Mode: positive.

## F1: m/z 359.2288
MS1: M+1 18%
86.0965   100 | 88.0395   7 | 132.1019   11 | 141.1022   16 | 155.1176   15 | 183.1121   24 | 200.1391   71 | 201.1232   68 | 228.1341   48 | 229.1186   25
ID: [M+H]+ of C16H30N4O5; a weak lead is Asn-Leu-Ile, CCC(C)C(NC(=O)C(CC(C)C)NC(=O)C(N)CC(N)=O)C(=O)O or something close to it. Likely class: Polypeptides. Confidence 0.52. RT = 6.7 min Energy setting: 30.
Peaks: 229.1186: C10H17N2O4+; 228.1341: C10H18N3O3+; 201.1232: C9H17N2O3+; 200.1391: C9H18N3O2+; 183.1121: C9H15N2O2+; 155.1176: C8H15N2O+; 141.1022: C7H13N2O+; 132.1019: C6H14NO2+; 88.0395: C3H6NO2+; 86.0965: C5H12N+

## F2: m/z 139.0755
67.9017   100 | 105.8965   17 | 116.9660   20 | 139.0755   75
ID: Tentative composition C8H11O2+. Much of the strong signal is not assigned to this ion. The spectrum may be mixed. RT = 6.7 min Energy setting: 30.

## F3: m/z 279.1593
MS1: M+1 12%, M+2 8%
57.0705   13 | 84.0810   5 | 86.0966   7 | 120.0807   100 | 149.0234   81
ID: Low-mass fragments fit 120.0807 C8H10N+, 86.0966 C5H12N+, 84.0810 C5H10N+, 57.0705 C4H9+. Commonly read as 120.0807 (phenylalanine immonium), though other structures fit. RT = 6.6 min Energy setting: 30.

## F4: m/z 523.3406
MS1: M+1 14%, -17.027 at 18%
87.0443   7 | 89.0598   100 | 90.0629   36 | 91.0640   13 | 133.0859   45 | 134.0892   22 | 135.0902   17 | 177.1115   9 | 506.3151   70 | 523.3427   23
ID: Neutral losses: NH3 to 506.3151. Low-mass fragments fit 89.0598 C4H9O2+, 87.0443 C4H7O2+. Commonly read as 89.0598 (polyethylene glycol unit), though other structures fit. Ranked ion formulas (unconfirmed): C25H51N2O7S+ 0.24. RT = 6.8 min Energy setting: 30.

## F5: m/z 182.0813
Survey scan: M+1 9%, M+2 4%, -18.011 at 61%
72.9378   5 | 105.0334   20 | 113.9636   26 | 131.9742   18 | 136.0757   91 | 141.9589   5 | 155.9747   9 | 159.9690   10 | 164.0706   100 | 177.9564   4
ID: C9H12NO3+; most likely C9H11NO3 as [M+H]+. No structure assigned. Confidence 0.87. RT = 6.9 min Energy setting: 30.
Peaks: 164.0706: C9H10NO2+ loss of H2O; 136.0757: C8H10NO+ loss of CH2O2; 105.0334: C7H5O+ loss of C2H7NO2

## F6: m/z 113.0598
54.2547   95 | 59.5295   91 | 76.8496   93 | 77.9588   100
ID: Tentative composition C6H9O2+. This scan alone may not settle the call. Much of the strong signal is not assigned to this ion. The spectrum may be mixed. RT = 6.8 min Energy setting: 30.

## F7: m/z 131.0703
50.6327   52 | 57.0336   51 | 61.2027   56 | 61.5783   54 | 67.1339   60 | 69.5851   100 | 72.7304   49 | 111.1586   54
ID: Tentative composition C6H11O3+. This scan alone may not settle the call. Much of the strong signal is not assigned to this ion. The spectrum may be mixed. RT = 6.7 min Energy setting: 30.

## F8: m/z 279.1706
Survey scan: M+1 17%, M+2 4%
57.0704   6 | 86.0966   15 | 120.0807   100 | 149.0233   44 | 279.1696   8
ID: [M+H]+ of C15H22N2O3; a weak lead is H-Ile-Phe, CCC(C)C(N)C(=O)NC(Cc1ccccc1)C(=O)O or something close to it. Likely class: Carboxylic acids and derivatives. Confidence 0.63. RT = 6.7 min Energy setting: 30.
Chance of each structure for C15H22N2O3 [M+H]+: H-Leu-Phe-OH, CC(C)CC(N)C(=O)NC(Cc1ccccc1)C(=O)O: 0.12; H-Phe-Leu-OH, CC(C)CC(NC(=O)C(N)Cc1ccccc1)C(=O)O: 0.06; H-Ile-Phe, CCC(C)C(N)C(=O)NC(Cc1ccccc1)C(=O)O: 0.05; Phenylalanylisoleucine, CCC(C)C(NC(=O)C(N)Cc1ccccc1)C(=O)O: 0.03; not listed: 0.74
Peaks: 279.1696: C15H23N2O3+ (precursor); 149.0233: C8H5O3+; 120.0807: C8H10N+; 86.0966: C5H12N+; 57.0704: C4H9+

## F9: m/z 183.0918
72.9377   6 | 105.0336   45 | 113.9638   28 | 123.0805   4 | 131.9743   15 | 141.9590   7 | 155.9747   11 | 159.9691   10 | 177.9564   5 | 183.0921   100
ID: Tentative composition C12H11N2+. The call may need more than this one scan. The spectrum may be mixed. RT = 6.6 min Energy setting: 30.

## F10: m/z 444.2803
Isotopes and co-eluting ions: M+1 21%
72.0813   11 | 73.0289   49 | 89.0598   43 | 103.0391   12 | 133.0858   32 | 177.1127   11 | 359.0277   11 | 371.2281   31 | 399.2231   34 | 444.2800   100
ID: Ion formula C19H42NO10+; adduct and structure open. This scan alone may not settle the call. Confidence 0.97. RT = 6.9 min Energy setting: 30.
Peaks: 444.2800: C19H42NO10+ (precursor); 399.2231: C17H35O10+ loss of C2H7N; 371.2281: C16H35O9+ loss of C3H7NO; 177.1127: C8H17O4+; 103.0391: C4H7O3+; 89.0598: C4H9O2+; 73.0289: C3H5O2+

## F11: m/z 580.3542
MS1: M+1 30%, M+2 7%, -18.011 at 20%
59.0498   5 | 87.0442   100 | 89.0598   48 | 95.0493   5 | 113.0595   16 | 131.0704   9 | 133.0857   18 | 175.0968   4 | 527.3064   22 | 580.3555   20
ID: Tentative composition C24H54NO14+. Likely class: Organooxygen compounds. Confidence 0.66. RT = 6.6 min Energy setting: 30.
Chance of each structure for C24H50O14 [M+NH4]+: OCCOCCOCCOCCOCCOCCOCCOCCOCCOCCOCCOCCOO: 0.20; OCCOCCOCCOCCOCCOCCOOCCOCCOCCOCCOCCOCCO: 0.04; not listed: 0.76
Peaks: 580.3555: C24H54NO14+ (precursor); 527.3064: C24H47O12+ loss of 2 H2O + NH3; 175.0968: C8H15O4+; 131.0704: C6H11O3+; 113.0595: C6H9O2+; 95.0493: C6H7O+; 89.0598: C4H9O2+; 87.0442: C4H7O2+; 59.0498: C3H7O+

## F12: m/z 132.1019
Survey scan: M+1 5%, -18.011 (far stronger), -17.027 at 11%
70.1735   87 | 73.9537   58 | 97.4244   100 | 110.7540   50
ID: Ion formula C6H14NO2+; adduct and structure open. This scan alone may not settle the call. Much of the strong signal is not assigned to this ion. RT = 6.6 min Energy setting: 30.

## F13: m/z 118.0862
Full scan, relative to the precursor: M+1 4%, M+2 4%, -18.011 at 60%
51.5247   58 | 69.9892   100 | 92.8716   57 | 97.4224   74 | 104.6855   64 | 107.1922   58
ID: Tentative composition C5H12NO2+. This scan alone may not settle the call. Much of the strong signal is not assigned to this ion. RT = 6.8 min Energy setting: 30.

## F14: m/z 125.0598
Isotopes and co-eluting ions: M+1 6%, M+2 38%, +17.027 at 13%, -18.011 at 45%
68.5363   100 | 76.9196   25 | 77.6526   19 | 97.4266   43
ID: Tentative composition C7H9O2+. Another ion of the same compound would help confirm this. Much of the strong signal is not assigned to this ion. RT = 6.6 min Energy setting: 30.

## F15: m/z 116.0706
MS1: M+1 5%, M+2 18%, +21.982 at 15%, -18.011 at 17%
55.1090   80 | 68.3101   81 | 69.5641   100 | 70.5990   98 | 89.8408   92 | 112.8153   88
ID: Tentative composition C5H10NO2+. This scan alone may not settle the call. Much of the strong signal is not assigned to this ion. RT = 6.5 min Energy setting: 30.

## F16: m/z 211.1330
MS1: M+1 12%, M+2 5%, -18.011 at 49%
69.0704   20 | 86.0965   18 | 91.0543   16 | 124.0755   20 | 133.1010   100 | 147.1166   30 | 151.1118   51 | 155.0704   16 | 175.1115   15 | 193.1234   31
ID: Neutral losses: H2O to 193.1234, C4H8 to 155.0704, C2H4O2 to 151.1118, CH2O2 + H2O to 147.1166. Low-mass fragments fit 155.0704 C8H11O3+, 151.1118 C10H15O+, 147.1166 C11H15+, 91.0543 C7H7+, 86.0965 C5H12N+, 69.0704 C5H9+. Commonly read as 91.0543 (benzyl or tropylium), 86.0965 (leucine or isoleucine immonium), though other structures fit. RT = 6.8 min Energy setting: 30.

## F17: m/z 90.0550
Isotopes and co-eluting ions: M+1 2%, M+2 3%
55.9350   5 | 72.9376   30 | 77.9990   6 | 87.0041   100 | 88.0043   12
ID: Ion formula C3H8NO2+; adduct and structure open. Much of the strong signal is not assigned to this ion. RT = 6.6 min Energy setting: 30.

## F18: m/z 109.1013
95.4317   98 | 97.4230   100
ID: Tentative composition C8H13+. This scan alone may not settle the call. Much of the strong signal is not assigned to this ion. The spectrum may be mixed. RT = 6.8 min Energy setting: 30.

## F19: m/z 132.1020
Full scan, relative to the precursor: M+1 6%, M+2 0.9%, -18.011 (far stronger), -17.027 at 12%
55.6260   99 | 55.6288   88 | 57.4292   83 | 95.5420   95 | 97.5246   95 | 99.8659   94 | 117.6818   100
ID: Ion formula C6H14NO2+; adduct and structure open. This scan alone may not settle the call. Much of the strong signal is not assigned to this ion. RT = 6.8 min Energy setting: 30.

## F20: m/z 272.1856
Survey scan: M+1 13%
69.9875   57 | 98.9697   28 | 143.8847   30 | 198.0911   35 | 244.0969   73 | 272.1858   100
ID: Tentative composition C14H26NO4+. This scan alone may not settle the call. Much of the strong signal is not assigned to this ion. RT = 6.6 min Energy setting: 30.

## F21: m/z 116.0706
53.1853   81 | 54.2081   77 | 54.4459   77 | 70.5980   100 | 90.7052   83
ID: Tentative composition C5H10NO2+. This scan alone may not settle the call. Much of the strong signal is not assigned to this ion. The spectrum may be mixed. RT = 6.8 min Energy setting: 30.

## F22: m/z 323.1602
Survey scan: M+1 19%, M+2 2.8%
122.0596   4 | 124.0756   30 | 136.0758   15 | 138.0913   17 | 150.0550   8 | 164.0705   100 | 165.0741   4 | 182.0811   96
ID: Tentative composition C16H23N2O5+. Confidence 0.51. RT = 6.8 min Energy setting: 30.
Peaks: 182.0811: C9H12NO3+; 164.0705: C9H10NO2+; 150.0550: C8H8NO2+; 138.0913: C8H12NO+; 136.0758: C8H10NO+; 124.0756: C7H10NO+; 122.0596: C7H8NO+

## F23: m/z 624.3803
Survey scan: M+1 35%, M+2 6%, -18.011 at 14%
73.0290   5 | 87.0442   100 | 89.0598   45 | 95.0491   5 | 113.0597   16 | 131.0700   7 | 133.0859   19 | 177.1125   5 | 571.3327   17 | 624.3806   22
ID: Low-mass fragments fit 113.0597 C6H9O2+, 89.0598 C4H9O2+, 87.0442 C4H7O2+. Commonly read as 89.0598 (polyethylene glycol unit), though other structures fit. RT = 6.9 min Energy setting: 30.

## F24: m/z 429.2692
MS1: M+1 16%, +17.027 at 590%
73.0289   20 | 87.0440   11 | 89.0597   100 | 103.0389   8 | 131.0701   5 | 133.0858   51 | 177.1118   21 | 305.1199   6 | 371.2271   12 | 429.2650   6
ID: C19H41O10+; most likely C19H40O10 as [M+H]+. No structure assigned. Likely class: Organooxygen compounds. Confidence 0.84. RT = 6.7 min Energy setting: 30.
Chance of each structure for C19H40O10 [M+H]+: CC(O)COCCOCCOCCOCCOCCOCCOCCOCCO: 0.13; CC(CO)OCCOCCOCCOCCOCCOCCOCCOCCO (in silico): 0.06; OCCCOCCOCCOCCOCCOCCOCCOCCOCCO (in silico): 0.04; nonaethylene glycol monomethyl ether, COCCOCCOCCOCCOCCOCCOCCOCCOCCO: 0.04; not listed: 0.73
Peaks: 429.2650: C19H41O10+ (precursor); 371.2271: C16H35O9+ loss of C3H6O; 177.1118: C8H17O4+; 131.0701: C6H11O3+; 103.0389: C4H7O3+; 89.0597: C4H9O2+; 87.0440: C4H7O2+; 73.0289: C3H5O2+

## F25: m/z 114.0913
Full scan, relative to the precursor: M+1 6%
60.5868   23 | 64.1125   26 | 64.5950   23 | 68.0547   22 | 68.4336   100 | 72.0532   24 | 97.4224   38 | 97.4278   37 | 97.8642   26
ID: Ion formula C6H12NO+; adduct and structure open. Much of the strong signal is not assigned to this ion. RT = 6.8 min Energy setting: 30.

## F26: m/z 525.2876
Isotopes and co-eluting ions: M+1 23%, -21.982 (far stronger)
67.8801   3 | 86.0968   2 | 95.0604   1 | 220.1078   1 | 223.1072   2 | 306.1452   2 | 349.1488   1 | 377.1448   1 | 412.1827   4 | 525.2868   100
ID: Low-mass fragments fit 95.0604 C5H7N2+, 86.0968 C5H12N+. Commonly read as 86.0968 (leucine or isoleucine immonium), though other structures fit. RT = 6.7 min Energy setting: 30.

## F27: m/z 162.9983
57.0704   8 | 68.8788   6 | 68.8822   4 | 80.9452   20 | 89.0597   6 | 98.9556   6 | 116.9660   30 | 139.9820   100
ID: Likely inorganic or metal-containing ion. Confidence 0.80. The spectrum may be mixed. RT = 6.6 min Energy setting: 30.

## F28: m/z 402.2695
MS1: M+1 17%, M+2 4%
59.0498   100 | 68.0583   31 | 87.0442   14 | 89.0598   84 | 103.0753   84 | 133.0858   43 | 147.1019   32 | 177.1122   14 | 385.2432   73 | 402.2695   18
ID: [M+NH4]+ of C17H36O9; best candidate, uncertain: COCCOCCOCCOCCOCCOCCOCCOCCO. Likely class: Organooxygen compounds. Confidence 0.70. RT = 6.8 min Energy setting: 30.
Chance of each structure for C17H36O9 [M+NH4]+: COCCOCCOCCOCCOCCOCCOCCOCCO: 0.70; not listed: 0.30
Peaks: 402.2695: C17H40NO9+ (precursor); 385.2432: C17H37O9+ loss of NH3; 177.1122: C8H17O4+; 147.1019: C7H15O3+; 103.0753: C5H11O2+; 89.0598: C4H9O2+; 87.0442: C4H7O2+; 59.0498: C3H7O+

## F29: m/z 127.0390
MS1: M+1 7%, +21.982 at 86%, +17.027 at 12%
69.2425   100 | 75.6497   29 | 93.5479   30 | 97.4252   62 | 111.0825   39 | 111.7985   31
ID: Ion formula C6H7O3+; adduct and structure open. This scan alone may not settle the call. Much of the strong signal is not assigned to this ion. RT = 6.8 min Energy setting: 30.

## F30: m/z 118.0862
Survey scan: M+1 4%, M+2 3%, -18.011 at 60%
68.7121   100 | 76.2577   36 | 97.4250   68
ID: Tentative composition C5H12NO2+. This scan alone may not settle the call. Much of the strong signal is not assigned to this ion. RT = 6.6 min Energy setting: 30.

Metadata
MS platform: Thermo Scientific Q Exactive Plus
